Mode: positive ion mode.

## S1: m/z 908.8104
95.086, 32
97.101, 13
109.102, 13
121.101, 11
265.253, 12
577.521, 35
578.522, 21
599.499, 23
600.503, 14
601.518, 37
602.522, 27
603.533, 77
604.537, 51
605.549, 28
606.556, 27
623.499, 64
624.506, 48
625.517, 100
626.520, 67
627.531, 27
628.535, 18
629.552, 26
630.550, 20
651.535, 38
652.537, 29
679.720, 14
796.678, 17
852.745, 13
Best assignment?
Losses from the precursor: C4H8 to 852.745. By mass alone: 121.101 C9H13+, 109.102 C8H13+, 97.101 C7H13+, 95.086 C7H11+. Retention 71.7 min.

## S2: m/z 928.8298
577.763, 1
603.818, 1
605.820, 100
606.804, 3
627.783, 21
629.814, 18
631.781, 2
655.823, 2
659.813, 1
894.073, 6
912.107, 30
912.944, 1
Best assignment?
Best ion formula, uncertain: C59H110NO6+. Some main peaks are unassigned, so the spectrum may be mixed. Retention 72.0 min.

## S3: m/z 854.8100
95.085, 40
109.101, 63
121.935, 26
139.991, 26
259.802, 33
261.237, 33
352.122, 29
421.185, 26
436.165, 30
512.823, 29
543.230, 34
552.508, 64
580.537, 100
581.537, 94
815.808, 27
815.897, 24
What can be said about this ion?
By mass alone: 109.101 C8H13+, 95.085 C7H11+. Retention 72.1 min.

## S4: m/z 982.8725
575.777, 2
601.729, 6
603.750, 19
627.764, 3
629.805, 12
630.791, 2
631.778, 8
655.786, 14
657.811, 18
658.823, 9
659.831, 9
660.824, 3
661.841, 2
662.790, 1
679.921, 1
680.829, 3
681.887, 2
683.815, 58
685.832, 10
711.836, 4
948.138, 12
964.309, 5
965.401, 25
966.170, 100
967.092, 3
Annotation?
Best ion formula, uncertain: C63H116NO6+. This scan alone may not settle the call. Some main peaks are unassigned, so the spectrum may be mixed. Retention 72.3 min.

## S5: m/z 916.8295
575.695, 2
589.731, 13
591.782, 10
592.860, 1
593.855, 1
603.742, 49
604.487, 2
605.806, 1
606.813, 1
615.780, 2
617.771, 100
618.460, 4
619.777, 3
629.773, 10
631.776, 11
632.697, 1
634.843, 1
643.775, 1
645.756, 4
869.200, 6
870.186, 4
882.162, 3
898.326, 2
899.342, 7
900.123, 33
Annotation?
Best ion formula, uncertain: C58H110NO6+. Retention 71.8 min.

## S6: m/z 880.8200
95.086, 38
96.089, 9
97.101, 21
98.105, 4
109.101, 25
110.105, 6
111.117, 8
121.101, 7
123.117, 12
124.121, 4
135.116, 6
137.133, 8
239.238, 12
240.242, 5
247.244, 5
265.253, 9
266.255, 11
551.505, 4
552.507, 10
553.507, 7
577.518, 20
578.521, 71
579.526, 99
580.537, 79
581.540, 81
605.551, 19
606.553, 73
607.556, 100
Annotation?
By mass alone: 137.133 C10H17+, 135.116 C10H15+, 123.117 C9H15+, 121.101 C9H13+, 111.117 C8H15+, 109.101 C8H13+, 97.101 C7H13+, 95.086 C7H11+. Retention 72.1 min.

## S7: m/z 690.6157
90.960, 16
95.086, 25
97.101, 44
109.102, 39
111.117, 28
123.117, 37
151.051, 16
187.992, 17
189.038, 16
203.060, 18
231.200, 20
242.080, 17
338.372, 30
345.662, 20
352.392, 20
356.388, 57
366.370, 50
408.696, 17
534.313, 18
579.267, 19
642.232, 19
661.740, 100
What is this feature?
Best ion formula, uncertain: C47H80NO2+. This scan alone may not settle the call. Retention 72.4 min.

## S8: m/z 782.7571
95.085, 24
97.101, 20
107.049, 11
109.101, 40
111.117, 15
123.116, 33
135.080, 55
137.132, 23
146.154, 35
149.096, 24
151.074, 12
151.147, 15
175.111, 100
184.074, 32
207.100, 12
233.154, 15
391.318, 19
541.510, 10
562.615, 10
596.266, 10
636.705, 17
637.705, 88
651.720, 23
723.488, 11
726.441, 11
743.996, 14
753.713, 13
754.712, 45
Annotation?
Losses from the precursor: C6H10O4 to 636.705. By mass alone: 151.147 C11H19+, 146.154 C8H20NO+, 137.132 C10H17+, 123.116 C9H15+, 111.117 C8H15+, 109.101 C8H13+, 97.101 C7H13+, 95.085 C7H11+. Retention 72.0 min.

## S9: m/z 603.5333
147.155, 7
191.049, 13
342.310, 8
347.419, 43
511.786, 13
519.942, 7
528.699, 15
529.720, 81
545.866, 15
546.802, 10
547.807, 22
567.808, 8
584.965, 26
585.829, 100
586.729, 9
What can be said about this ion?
The ion is C39H71O4+. This scan alone may not settle the call. Retention 71.8 min.

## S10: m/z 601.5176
91.054, 6 = C7H7+
93.070, 16 = C7H9+
95.086, 74 = C7H11+
97.101, 26 = C7H13+
105.070, 5 = C8H9+
107.086, 15 = C8H11+
109.101, 36 = C8H13+
111.117, 10 = C8H15+
113.096, 6 = C7H13O+
119.085, 6 = C9H11+
121.101, 34 = C9H13+
123.117, 18 = C9H15+
133.101, 8 = C10H13+
135.117, 28 = C10H15+
137.132, 12 = C10H17+
139.112, 8 = C9H15O+
147.117, 9 = C11H15+
149.132, 15 = C11H17+
151.148, 6 = C11H19+
161.132, 7 = C12H17+
163.148, 11 = C12H19+
165.163, 5 = C12H21+
245.226, 6 = C18H29+
247.242, 8 = C18H31+
263.237, 8 = C18H31O+
265.253, 16 = C18H33O+
339.290, 7 = C21H39O3+
601.518, 100 = C39H69O4+ precursor
Which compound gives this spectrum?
Likely formula C39H70O5 ([M+H-H2O]+, ion C39H69O4+). Retention 71.9 min.

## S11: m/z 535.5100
95.086, 23 = C7H11+
97.101, 81 = C7H13+
99.117, 7 = C7H15+
109.101, 17 = C8H13+
111.117, 52 = C8H15+
121.101, 10 = C9H13+
123.117, 17 = C9H15+
125.133, 11 = C9H17+
135.117, 6 = C10H15+
137.132, 9 = C10H17+
149.133, 7 = C11H17+
211.206, 5 = C14H27O+
219.210, 6 = C16H27+
237.221, 9 = C16H29O+
269.247, 5 = C17H33O2+
295.262, 4 = C19H35O2+
296.330, 10
535.508, 100 = C35H67O3+ precursor
Which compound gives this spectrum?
Best ion formula, uncertain: C35H67O3+. Retention 71.9 min.

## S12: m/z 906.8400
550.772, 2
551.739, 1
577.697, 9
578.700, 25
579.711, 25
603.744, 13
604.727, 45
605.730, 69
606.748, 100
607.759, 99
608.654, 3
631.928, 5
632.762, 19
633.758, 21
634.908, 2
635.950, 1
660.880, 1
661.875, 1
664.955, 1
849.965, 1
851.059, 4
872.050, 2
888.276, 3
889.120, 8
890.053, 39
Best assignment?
Best ion formula, uncertain: C57H112NO6+. This scan alone may not settle the call. Retention 72.1 min.

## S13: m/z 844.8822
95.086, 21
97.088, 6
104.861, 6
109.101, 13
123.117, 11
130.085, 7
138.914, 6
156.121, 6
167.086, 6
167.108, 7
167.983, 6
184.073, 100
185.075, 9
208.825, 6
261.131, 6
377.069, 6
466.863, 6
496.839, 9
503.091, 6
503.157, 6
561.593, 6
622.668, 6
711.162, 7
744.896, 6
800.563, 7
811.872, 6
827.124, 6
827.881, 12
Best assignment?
By mass alone: 123.117 C9H15+, 109.101 C8H13+, 95.086 C7H11+. Retention 72.1 min.

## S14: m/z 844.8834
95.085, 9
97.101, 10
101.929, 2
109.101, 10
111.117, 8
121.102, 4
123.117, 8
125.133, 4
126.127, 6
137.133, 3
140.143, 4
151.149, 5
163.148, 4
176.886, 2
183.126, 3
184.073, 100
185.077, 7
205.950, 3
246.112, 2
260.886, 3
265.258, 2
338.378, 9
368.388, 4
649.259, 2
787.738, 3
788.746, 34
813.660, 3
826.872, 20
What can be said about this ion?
Losses from the precursor: H2O to 826.872. By mass alone: 126.127 C8H16N+, 123.117 C9H15+, 111.117 C8H15+, 109.101 C8H13+, 97.101 C7H13+, 95.085 C7H11+. Retention 72.3 min.

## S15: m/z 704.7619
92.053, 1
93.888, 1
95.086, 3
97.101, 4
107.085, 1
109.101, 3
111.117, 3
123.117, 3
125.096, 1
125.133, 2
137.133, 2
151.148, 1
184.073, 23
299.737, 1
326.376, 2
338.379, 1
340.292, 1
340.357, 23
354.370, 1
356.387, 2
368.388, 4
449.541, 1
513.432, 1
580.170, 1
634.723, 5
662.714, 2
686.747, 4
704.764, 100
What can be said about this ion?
By mass alone: 151.148 C11H19+, 137.133 C10H17+, 125.133 C9H17+, 123.117 C9H15+, 111.117 C8H15+, 109.101 C8H13+, 107.085 C8H11+, 97.101 C7H13+, 95.086 C7H11+. Retention 72.3 min.

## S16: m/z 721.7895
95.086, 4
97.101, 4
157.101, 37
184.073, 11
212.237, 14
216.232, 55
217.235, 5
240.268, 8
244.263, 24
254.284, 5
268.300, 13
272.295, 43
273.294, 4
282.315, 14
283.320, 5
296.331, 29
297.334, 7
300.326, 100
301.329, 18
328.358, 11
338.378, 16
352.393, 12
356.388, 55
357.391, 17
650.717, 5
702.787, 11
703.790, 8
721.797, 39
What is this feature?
By mass alone: 157.101 C12H13+. Tentative formulas, best first: C48H101N2O+ (78% of fragment height). Retention 72.0 min.

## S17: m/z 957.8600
93.070, 20 = C7H9+
95.086, 60 = C7H11+
97.101, 21 = C7H13+
105.069, 16 = C8H9+
107.085, 23 = C8H11+
109.101, 31 = C8H13+
110.104, 14
121.101, 43 = C9H13+
122.105, 29
123.117, 18 = C9H15+
135.117, 38 = C10H15+
136.120, 14
149.132, 20 = C11H17+
150.136, 14
265.253, 24 = C18H33O+
266.256, 29
341.298, 15
603.526, 14 = C38H69NO4+•
604.536, 58
605.539, 61 = C38H71NO4+•
606.548, 35 = C38H72NO4+
629.548, 20
651.530, 65 = C38H71N2O6+
655.548, 14
656.570, 46
657.573, 100 = C38H77N2O6+
658.578, 82 = C42H76NO4+
673.512, 28
What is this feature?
Best ion formula, uncertain: C60H113N2O6+. Another ion of the same compound would help confirm this. Retention 71.8 min.

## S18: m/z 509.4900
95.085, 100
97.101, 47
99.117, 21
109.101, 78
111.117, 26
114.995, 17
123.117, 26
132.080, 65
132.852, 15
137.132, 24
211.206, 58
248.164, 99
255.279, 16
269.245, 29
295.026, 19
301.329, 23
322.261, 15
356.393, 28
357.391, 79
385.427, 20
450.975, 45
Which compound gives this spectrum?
Best ion formula, uncertain: C33H65O3+. This scan alone may not settle the call. Retention 72.0 min.

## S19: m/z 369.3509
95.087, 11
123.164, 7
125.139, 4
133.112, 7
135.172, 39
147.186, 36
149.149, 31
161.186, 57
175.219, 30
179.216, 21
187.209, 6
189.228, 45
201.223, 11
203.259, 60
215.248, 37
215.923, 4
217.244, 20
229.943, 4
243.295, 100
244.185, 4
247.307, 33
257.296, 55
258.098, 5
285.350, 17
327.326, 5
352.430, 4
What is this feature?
The ion is C27H45+. This scan alone may not settle the call. Some main peaks are unassigned, so the spectrum may be mixed. Retention 71.8 min.

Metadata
Sample origin: Homo sapiens
Acquired on: LTQ Orbitrap Velos
Study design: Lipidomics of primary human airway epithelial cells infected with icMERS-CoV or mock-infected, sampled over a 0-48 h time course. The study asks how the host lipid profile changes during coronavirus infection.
Treatment: icMERS-CoV infection
Method: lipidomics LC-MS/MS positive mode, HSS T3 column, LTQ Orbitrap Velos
Time: 36 h
Material: primary human airway epithelial cells
Data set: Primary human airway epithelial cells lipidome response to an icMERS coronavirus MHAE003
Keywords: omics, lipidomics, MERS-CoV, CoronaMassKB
